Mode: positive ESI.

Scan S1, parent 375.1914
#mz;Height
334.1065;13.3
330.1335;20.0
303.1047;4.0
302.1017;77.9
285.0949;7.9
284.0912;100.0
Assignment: Tentative composition C20H27N2O5+. Some main peaks are unassigned, so the spectrum may be mixed. Elutes at 4.3 min.

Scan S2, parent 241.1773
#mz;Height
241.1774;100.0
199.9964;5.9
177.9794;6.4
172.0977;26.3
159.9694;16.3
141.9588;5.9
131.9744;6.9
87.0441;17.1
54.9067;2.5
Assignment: No confident match or formula. Elutes at 3.9 min.

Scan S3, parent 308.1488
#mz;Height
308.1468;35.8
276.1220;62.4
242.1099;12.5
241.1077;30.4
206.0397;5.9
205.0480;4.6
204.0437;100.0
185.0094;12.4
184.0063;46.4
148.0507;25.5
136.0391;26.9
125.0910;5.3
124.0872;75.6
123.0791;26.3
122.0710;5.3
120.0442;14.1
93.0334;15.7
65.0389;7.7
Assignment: Tentative composition C16H22NO5+. This ion alone may not settle the call. Elutes at 2.4 min.

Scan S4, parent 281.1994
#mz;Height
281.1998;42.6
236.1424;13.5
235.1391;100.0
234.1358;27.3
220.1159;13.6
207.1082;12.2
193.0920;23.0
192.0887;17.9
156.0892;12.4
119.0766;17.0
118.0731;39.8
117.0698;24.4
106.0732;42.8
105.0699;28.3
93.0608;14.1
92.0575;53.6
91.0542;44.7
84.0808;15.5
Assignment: Not annotated. Elutes at 4.4 min.

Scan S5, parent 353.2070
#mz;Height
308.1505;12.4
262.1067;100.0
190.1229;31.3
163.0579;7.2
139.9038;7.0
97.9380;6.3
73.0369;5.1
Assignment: Tentative composition C21H30NaO3+. This ion alone may not settle the call. Some main peaks are unassigned, so the spectrum may be mixed. Elutes at 2.9 min.

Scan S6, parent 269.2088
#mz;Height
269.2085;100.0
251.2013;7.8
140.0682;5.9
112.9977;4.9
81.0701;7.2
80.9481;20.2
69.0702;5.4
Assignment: Not annotated. Elutes at 5.9 min.

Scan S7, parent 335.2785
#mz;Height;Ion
281.7207;11.0;
245.7352;9.5;
236.0168;11.6;
195.1227;34.6;C8H19O5+
133.0856;20.9;
89.0597;100.0;
85.1013;43.7;C6H13+
80.9481;19.6;
71.0859;59.4;C5H11+
57.0704;42.2;C4H9+
Assignment: Tentatively 2-[2-[2-(2-decoxyethoxy)ethoxy]ethoxy]ethanol, CCCCCCCCCCOCCOCCOCCOCCO or a related isomer (C18H38O5, [M+H]+). Class: Organooxygen compounds. Elutes at 6.0 min.
Ranked candidates for C18H38O5 [M+H]+: 2-[2-[2-(2-decoxyethoxy)ethoxy]ethoxy]ethanol, CCCCCCCCCCOCCOCCOCCOCCO, p=0.67; something else, p=0.33

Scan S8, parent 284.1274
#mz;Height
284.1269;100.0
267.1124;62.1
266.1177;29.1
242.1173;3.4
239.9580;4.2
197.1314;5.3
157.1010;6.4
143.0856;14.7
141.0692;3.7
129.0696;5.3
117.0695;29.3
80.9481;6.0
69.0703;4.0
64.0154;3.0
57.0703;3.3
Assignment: Precursor loses H2O to 266.1177. Elutes at 5.1 min.

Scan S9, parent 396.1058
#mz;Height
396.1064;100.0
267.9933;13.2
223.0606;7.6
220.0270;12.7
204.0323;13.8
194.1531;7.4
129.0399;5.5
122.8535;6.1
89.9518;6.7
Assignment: Tentative composition C19H19NNaO7+. This ion alone may not settle the call. Elutes at 4.1 min.

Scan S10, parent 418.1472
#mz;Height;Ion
418.1437;5.7;
400.1358;16.4;
386.1191;8.0;
273.0906;6.2;
272.0890;100.0;C12H16O7+•
250.1077;48.8;C13H16NO4+
222.1133;6.6;C12H16NO3+
204.1011;7.2;C12H14NO2+
188.1074;4.6;C12H14NO+
178.0856;7.3;C10H12NO2+
152.1073;16.4;C9H14NO+
90.9765;20.5;
Assignment: Tentative composition C21H24NO8+. A better scan would help confirm this. Elutes at 3.4 min.

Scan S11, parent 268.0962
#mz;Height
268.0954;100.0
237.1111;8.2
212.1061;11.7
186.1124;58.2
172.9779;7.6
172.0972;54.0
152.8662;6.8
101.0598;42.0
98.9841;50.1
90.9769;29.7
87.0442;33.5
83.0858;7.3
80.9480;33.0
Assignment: Unassigned. Elutes at 6.3 min.

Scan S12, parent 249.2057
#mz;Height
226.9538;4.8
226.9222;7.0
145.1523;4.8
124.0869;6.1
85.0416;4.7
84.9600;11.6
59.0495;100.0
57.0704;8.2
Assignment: Candidate ion formulas, none certain: C13H29O4+ (score 0.54, explains 46%). Top candidate: [M+H]+ of C13H28O4. Assuming C13H29O4+: fragments: 59.0495 C3H7O+, 57.0704 C4H9+. Elutes at 4.6 min.

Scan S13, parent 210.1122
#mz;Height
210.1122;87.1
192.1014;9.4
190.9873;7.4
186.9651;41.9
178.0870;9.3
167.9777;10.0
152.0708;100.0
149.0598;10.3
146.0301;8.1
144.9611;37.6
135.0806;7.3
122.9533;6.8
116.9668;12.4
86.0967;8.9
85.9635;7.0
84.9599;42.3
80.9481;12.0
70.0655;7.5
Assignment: Ion formula C11H16NO3+; adduct and structure open. Elutes at 2.2 min.

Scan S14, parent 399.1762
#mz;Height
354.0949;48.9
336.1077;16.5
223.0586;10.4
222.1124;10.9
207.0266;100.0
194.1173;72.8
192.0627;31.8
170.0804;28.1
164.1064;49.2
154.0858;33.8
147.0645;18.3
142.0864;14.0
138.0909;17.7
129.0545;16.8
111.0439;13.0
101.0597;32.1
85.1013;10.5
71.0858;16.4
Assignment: No annotation. Elutes at 3.4 min.

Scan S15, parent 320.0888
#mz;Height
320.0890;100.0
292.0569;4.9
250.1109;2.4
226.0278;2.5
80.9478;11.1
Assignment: Tentative composition C17H15NNaO4+. Elutes at 5.1 min.

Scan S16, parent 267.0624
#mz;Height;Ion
267.0620;7.9;precursor
249.0518;100.0;C11H14KO4+
231.0415;12.2;C11H12KO3+
227.0028;9.6;
213.0318;8.9;C11H10KO2+
207.0888;6.6;
199.0084;38.5;
192.1031;8.8;
180.9959;5.6;
164.1071;8.7;
159.0203;10.4;C8H8KO+
144.9975;10.7;
136.0618;32.7;
115.8744;5.3;
84.9599;8.0;
55.0184;5.5;C3H3O+
53.9001;4.4;
Assignment: Tentative composition C11H16KO5+. This ion alone may not settle the call. Elutes at 0.4 min.

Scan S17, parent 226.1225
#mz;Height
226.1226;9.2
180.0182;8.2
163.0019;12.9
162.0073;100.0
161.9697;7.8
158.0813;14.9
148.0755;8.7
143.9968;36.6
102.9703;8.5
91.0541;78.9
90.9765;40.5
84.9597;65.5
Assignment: Tentative composition C15H16NO+. Some main peaks are unassigned, so the spectrum may be mixed. Elutes at 5.0 min.

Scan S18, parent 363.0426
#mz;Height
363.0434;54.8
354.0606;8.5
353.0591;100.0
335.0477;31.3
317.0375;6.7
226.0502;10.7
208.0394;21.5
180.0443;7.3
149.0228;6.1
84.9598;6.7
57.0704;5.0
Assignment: Precursor loses CO to 335.0477. Elutes at 2.4 min.

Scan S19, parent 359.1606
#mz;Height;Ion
332.1124;14.0;
314.1020;41.7;C17H16NO5+
300.0862;100.0;C16H14NO5+
282.0766;12.7;C16H12NO4+
224.9411;10.4;
206.9281;7.0;
Assignment: Tentative composition C19H23N2O5+. This ion alone may not settle the call. Elutes at 4.0 min.

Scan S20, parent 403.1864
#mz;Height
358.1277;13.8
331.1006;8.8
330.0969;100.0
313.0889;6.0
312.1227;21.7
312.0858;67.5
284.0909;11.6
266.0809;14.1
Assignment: Precursor loses C2H7N to 358.1277, C3H9NO2 to 312.1227. Elutes at 4.3 min.

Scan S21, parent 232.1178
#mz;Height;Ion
172.0966;48.0;C8H14NO3+
158.0810;11.2;C7H12NO3+
87.0441;100.0;C4H7O2+
Assignment: Tentatively 2-[acetyl(2-acetyloxyethyl)amino]ethyl acetate, CC(=O)OCCN(CCOC(C)=O)C(C)=O (C10H17NO5, [M+H]+). Class: Carboxylic acids and derivatives. Elutes at 6.0 min.
Ranked candidates for C10H17NO5 [M+H]+: 2-[acetyl(2-acetyloxyethyl)amino]ethyl acetate, CC(=O)OCCN(CCOC(C)=O)C(C)=O, p=0.51; something else, p=0.49

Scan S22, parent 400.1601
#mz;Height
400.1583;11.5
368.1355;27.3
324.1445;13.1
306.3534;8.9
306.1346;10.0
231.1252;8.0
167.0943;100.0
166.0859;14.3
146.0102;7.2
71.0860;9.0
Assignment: Precursor loses CH4O to 368.1355. Candidate ion formulas, none certain: C18H26NO9+ (score 0.78, explains 85%); C19H30NO4S2+ (score 0.08, explains 92%). Top candidate: [M+NH4]+ of C18H22O9. Assuming C18H26NO9+: assigned ions: 368.1355 C17H22NO8+, 324.1445 C16H22NO6+, 306.1346 C16H20NO5+, 166.0859 C9H12NO2+, 71.0860 C5H11+. Elutes at 2.3 min.

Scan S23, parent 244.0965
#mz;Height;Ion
244.0966;100.0;precursor
231.1317;4.8;
226.0866;45.3;C14H12NO2+
220.9058;7.2;
169.8276;4.4;
161.0927;4.3;
148.8977;4.1;
120.0811;6.3;C8H10N+
114.1159;4.8;
109.0093;4.6;
84.9598;4.4;
70.0653;5.6;C4H8N+
Assignment: Likely formula C14H13NO3 ([M+H]+, ion C14H14NO3+). Elutes at 0.9 min.

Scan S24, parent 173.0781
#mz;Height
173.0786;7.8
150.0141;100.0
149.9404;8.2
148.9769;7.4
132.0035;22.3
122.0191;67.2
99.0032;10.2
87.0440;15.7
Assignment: Tentative composition C6H14NaO4+. The call may need more than this one scan. Some main peaks are unassigned, so the spectrum may be mixed. Elutes at 4.6 min.

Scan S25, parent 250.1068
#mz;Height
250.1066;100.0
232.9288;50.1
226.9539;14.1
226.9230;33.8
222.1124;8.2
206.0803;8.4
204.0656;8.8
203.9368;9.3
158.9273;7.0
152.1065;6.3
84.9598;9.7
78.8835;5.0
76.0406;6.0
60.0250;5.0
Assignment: Precursor loses CO to 222.1124, C2H6O to 204.0656. Elutes at 2.0 min.

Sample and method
MS platform: Q Exactive
Preparation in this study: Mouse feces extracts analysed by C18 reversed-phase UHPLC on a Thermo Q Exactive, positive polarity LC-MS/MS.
Run type: standard
Data set: SEED - Fpr1
